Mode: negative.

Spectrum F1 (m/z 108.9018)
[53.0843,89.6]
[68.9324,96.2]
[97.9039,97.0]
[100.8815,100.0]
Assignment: Likely inorganic or metal-containing ion. Eluted at 21.4 min. Collision energy 35.

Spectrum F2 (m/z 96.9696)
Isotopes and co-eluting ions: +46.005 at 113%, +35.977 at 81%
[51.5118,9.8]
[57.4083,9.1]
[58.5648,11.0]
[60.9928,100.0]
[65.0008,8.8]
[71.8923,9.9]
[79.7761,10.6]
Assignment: Best ion formula, uncertain: CH2ClO3-. This scan alone may not settle the call. Eluted at 21.4 min. Collision energy 35.
Possible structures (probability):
- Carbonic acid, O=C(O)O as [M+Cl]-: 0.20
- chloromethanetriol, OC(O)(O)Cl as [M-H]-: 0.09
- something else: 0.71
Annotated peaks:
- m/z 60.9928 CHO3- loss of HCl

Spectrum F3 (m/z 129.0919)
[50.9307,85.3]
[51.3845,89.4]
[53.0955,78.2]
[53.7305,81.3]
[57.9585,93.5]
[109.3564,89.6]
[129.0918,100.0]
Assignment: Best ion formula, uncertain: C7H13O2-. This scan alone may not settle the call. Much of the strong signal is not assigned to this ion. The spectrum may be mixed. Eluted at 21.3 min. Collision energy 35.

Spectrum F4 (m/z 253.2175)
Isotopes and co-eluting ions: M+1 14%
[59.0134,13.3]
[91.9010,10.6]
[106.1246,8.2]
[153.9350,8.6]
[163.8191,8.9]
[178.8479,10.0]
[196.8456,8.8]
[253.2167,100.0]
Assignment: Best ion formula, uncertain: C16H29O2-. Eluted at 21.4 min. Collision energy 35.

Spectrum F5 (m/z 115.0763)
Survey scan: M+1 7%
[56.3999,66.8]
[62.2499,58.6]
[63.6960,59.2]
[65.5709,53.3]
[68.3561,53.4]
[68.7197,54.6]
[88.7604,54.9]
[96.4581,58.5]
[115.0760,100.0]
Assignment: Composition C6H11O2-; not identified further. This scan alone may not settle the call. Much of the strong signal is not assigned to this ion. Eluted at 21.4 min. Collision energy 35.

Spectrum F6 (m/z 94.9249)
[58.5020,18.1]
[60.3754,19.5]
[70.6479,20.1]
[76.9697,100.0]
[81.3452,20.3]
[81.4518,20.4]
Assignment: Likely inorganic or metal-containing ion. This scan alone may not settle the call. Eluted at 21.4 min. Collision energy 35.

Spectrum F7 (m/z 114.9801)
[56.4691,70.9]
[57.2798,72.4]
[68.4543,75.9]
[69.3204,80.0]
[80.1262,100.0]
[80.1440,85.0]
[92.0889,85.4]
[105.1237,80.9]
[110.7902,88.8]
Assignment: Best ion formula, uncertain: CH4ClO4-. Another ion of the same compound would help confirm this. Much of the strong signal is not assigned to this ion. The spectrum may be mixed. Eluted at 21.3 min. Collision energy 35.

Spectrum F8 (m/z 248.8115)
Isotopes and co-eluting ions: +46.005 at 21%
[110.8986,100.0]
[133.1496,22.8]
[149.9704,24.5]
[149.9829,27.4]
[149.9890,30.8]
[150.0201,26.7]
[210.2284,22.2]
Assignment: Likely inorganic or metal-containing ion. Eluted at 21.4 min. Collision energy 35.

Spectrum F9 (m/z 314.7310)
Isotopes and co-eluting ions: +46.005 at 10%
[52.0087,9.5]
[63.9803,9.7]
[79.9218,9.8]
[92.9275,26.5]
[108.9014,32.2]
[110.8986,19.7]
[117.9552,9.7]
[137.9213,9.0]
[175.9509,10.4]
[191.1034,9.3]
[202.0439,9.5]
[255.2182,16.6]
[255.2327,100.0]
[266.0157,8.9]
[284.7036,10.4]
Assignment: Likely inorganic or metal-containing ion. Eluted at 21.5 min. Collision energy 35.

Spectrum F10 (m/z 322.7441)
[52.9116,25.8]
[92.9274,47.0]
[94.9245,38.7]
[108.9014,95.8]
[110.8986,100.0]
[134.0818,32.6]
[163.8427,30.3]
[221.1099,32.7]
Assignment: Likely inorganic or metal-containing ion. Eluted at 21.4 min. Collision energy 35.

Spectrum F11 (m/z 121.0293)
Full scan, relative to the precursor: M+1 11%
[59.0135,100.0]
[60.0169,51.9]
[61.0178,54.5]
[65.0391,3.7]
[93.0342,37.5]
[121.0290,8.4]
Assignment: Ion C7H5O2-, likely [M-H]- of C7H6O2; structure open. Eluted at 21.5 min. Collision energy 35.

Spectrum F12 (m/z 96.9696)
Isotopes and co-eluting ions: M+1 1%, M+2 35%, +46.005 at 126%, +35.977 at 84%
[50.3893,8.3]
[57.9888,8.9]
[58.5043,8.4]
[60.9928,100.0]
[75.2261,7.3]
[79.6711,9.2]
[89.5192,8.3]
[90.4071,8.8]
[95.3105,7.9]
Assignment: Best ion formula, uncertain: CH2ClO3-. This scan alone may not settle the call. Eluted at 21.5 min. Collision energy 35.
Possible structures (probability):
- Carbonic acid, O=C(O)O as [M+Cl]-: 0.20
- chloromethanetriol, OC(O)(O)Cl as [M-H]-: 0.08
- something else: 0.72
Annotated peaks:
- m/z 60.9928 CHO3- loss of HCl

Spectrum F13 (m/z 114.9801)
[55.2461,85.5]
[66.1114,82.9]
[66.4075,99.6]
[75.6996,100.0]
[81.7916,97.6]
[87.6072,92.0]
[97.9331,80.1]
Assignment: Best ion formula, uncertain: CH4ClO4-. Another ion of the same compound would help confirm this. Much of the strong signal is not assigned to this ion. The spectrum may be mixed. Eluted at 21.4 min. Collision energy 35.

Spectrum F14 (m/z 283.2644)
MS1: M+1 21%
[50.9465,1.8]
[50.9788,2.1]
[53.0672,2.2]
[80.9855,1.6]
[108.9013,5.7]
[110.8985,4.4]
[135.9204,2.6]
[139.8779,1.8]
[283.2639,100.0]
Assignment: Best ion formula, uncertain: C18H35O2-. Eluted at 21.5 min. Collision energy 35.

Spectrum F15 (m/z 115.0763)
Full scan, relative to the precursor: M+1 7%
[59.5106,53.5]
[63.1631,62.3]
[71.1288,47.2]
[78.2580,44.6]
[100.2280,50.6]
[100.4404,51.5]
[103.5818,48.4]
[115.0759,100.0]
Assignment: Best ion formula, uncertain: C6H11O2-. This scan alone may not settle the call. Much of the strong signal is not assigned to this ion. Eluted at 21.4 min. Collision energy 35.

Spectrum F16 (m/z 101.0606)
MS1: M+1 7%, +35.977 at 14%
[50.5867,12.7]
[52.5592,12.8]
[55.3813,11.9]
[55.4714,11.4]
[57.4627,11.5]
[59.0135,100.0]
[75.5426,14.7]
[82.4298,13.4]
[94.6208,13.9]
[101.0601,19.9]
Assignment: Composition C5H9O2-; not identified further. This scan alone may not settle the call. Eluted at 21.4 min. Collision energy 35.

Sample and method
Organism: Vibrio cholerae
Instrument: Thermo Fusion Orbitrap
Study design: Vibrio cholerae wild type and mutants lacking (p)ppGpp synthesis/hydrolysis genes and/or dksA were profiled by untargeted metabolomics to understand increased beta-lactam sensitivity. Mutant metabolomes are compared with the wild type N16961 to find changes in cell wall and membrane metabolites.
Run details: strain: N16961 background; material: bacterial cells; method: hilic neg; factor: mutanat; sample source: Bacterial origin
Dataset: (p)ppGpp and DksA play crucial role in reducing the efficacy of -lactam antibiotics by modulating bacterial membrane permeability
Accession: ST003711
